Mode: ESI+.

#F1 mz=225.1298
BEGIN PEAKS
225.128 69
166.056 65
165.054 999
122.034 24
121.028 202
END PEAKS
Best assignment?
Ion formula probably C12H18NO3+. What was isolated is the M+1 isotope of that ion. Retention time: 1.2 min.

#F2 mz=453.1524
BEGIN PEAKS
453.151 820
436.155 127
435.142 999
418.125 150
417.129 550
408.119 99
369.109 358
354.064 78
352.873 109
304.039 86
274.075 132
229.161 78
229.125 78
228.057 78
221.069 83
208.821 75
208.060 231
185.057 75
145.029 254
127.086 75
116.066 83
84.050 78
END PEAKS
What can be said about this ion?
Losses from the precursor: H2O to 435.142, 2 H2O to 417.129. Candidate ion formulas, none certain: C17H29N2O10S+ (76% of fragment height). Retention time: 1.9 min.

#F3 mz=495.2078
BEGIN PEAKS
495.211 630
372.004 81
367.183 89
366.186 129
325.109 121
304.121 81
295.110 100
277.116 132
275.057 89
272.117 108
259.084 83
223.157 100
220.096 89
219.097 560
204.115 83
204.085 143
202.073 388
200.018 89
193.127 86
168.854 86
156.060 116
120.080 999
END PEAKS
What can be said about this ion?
Fragments with one fitting formula: 120.080 C8H10N+. Retention time: 2.2 min.

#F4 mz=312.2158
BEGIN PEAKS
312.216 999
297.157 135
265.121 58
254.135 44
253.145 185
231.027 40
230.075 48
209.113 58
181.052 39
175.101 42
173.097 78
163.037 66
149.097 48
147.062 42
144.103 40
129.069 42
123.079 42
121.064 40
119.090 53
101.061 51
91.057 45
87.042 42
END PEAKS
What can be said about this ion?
Ion formula probably C17H30NO4+. A better scan would help confirm this. Retention time: 2.3 min.

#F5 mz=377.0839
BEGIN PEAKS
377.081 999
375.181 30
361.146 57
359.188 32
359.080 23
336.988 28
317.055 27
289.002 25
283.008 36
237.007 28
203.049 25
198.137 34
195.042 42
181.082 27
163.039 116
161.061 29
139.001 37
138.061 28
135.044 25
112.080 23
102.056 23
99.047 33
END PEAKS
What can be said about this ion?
Ion C16H18NaO9+, likely [M+Na]+ of C16H18O9; structure open. Retention time: 2.3 min.

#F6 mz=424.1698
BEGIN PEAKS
424.172 574 <C19H26N3O8+ (precursor)>
408.082 102
407.180 148
391.190 207
389.176 105
367.701 92
343.166 102
295.129 999 <C14H19N2O5+ loss of C5H7NO3>
265.153 95 <C14H21N2O3+ loss of C5H5NO5>
256.092 92 <C10H14N3O5+ loss of C9H12O3>
241.083 78
232.097 211 <C13H14NO3+ loss of C6H12N2O5>
186.094 105
177.052 114 <C8H7N3O2+•>
167.086 124 <C13H11+>
166.085 979 <C9H12NO2+>
146.061 90
130.049 182 <C5H8NO3+>
120.080 457 <C8H10N+>
116.071 107 <C5H10NO2+>
110.069 102
80.052 102
END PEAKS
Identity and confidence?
Ion formula probably C19H26N3O8+. Retention time: 2.3 min.
Candidates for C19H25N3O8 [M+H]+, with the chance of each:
- Glu-Glu-Phe, NC(CCC(=O)O)C(=O)NC(CCC(=O)O)C(=O)NC(Cc1ccccc1)C(=O)O: 0.11
- NC(CCC(=O)NC(CCC(=O)O)C(=O)NC(Cc1ccccc1)C(=O)O)C(=O)O (in silico): 0.05
- none of these: 0.84

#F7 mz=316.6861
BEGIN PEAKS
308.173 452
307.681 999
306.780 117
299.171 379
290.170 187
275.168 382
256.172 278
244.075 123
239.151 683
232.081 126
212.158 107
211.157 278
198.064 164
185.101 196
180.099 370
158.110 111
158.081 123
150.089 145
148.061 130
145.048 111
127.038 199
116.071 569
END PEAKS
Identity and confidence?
Fragments with one fitting formula: 116.071 C5H10NO2+. Retention time: 2.6 min.

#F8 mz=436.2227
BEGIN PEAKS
436.221 999 <C25H30N3O4+ (precursor)>
434.216 20
420.196 31
419.195 165 <C25H27N2O4+ loss of NH3>
418.206 30
365.155 26
362.153 45
349.123 33
348.125 203
347.139 44 <C21H19N2O3+ loss of C4H11NO>
293.083 33
292.072 27 <C16H10N3O3+ loss of C9H20O>
291.064 103 <C18H11O4+ loss of C7H19N3>
290.081 63 <C18H12NO3+ loss of C7H18N2O>
265.085 76 <C17H13O3+ loss of C8H17N3O>
263.069 39 <C17H11O3+ loss of C8H19N3O>
203.095 24
172.144 24 <C8H18N3O+>
146.035 45 <C9H6O2+•>
145.029 30 <C9H5O2+>
144.044 19 <C9H6NO+>
119.044 19 <C3H7N2O3+>
END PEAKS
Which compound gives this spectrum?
Ion C25H30N3O4+, likely [M+H]+ of C25H29N3O4; structure open. Retention time: 2.8 min.
Candidates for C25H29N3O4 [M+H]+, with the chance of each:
- Cadabicine, O=C1C=Cc2ccc(O)c(c2)Oc2ccc(cc2)C=CC(=O)NCCCNCCCCN1: 0.28
- O=C1C=Cc2ccc(cc2)Oc2cc(ccc2O)C=CC(=O)NCCCNCCCCN1 (in silico): 0.08
- none of these: 0.64

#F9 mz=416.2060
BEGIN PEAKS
416.207 999 <C23H30NO6+ (precursor)>
414.205 68
413.706 183
359.143 42
358.135 175
357.133 676 <C20H21O6+ loss of C3H9N>
271.097 22
253.085 24
252.092 23
251.092 201 <C13H15O5+ loss of C10H15NO>
239.071 36 <C15H11O3+ loss of C8H19NO3>
212.076 23
211.069 39
208.068 26
207.064 273 <C11H11O4+>
192.040 38
177.121 23
167.069 22
166.054 29
165.054 282 <C9H9O3+>
121.027 66 <C7H5O2+>
89.060 31
END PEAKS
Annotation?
Ion formula probably C23H30NO6+. Retention time: 3.3 min.

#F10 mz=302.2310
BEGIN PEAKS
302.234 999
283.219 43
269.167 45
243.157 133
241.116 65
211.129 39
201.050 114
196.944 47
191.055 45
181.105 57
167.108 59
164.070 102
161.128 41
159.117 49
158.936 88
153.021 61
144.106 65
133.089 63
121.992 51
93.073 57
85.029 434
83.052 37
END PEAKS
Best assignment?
Losses from the precursor: C3H9N to 243.157. Fragments with one fitting formula: 85.029 C4H5O2+. Candidate ion formulas, none certain: C16H32NO4+ (34% of fragment height). Retention time: 4.0 min.

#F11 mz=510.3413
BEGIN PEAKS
510.342 91 <C28H48NO7+ (precursor)>
493.342 80
492.328 133 <C28H46NO6+ loss of H2O>
475.329 141 <C28H45NO5+•>
474.322 508 <C28H44NO5+ loss of 2 H2O>
458.320 49
457.314 163
456.311 999 <C28H42NO4+ loss of 3 H2O>
438.299 54 <C28H40NO3+ loss of H8O4>
355.259 45
337.254 352
319.241 79
243.179 53
227.143 60 <C16H19O+>
215.127 56 <C11H19O4+>
211.149 59
209.135 76
143.086 46
131.087 55
130.083 44
120.066 222 <C4H10NO3+>
89.059 64
END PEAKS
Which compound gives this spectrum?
[M+H]+ of C28H47NO7; probably Thr-CA, CC(O)C(NC(=O)CCC(C)C1CCC2C3C(O)CC4CC(O)CCC4(C)C3CC(O)C12C)C(=O)O or a near isomer. Retention time: 4.2 min.

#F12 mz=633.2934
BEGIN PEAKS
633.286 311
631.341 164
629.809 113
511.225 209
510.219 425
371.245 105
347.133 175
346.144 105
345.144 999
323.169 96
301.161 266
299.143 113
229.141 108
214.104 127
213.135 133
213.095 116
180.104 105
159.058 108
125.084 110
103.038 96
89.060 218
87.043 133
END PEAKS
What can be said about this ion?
Fragments with one fitting formula: 103.038 C4H7O3+. Retention time: 4.5 min.

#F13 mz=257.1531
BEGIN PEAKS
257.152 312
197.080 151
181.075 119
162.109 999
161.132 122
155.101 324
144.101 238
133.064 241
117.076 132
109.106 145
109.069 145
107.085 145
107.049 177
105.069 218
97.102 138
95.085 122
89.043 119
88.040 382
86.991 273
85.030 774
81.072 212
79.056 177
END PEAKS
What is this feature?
Ion formula probably C17H21O2+. Much of the strong signal is not assigned to this ion. Retention time: 4.6 min.

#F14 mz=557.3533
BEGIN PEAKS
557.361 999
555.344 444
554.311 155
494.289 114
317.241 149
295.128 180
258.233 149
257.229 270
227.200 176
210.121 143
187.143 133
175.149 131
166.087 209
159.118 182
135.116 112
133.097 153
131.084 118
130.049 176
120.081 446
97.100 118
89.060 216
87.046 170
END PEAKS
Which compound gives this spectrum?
Fragments with one fitting formula: 135.116 C10H15+, 130.049 C5H8NO3+, 97.100 C7H13+, 89.060 C4H9O2+. Retention time: 6.5 min.

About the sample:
Organism: Homo sapiens
MS platform: maXis impact HD
Extract: 90% ethanol-water
Material: stool (fecal swab)
Method: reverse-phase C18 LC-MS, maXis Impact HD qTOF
Data set: American Gut Phase 1 - Metabolomics
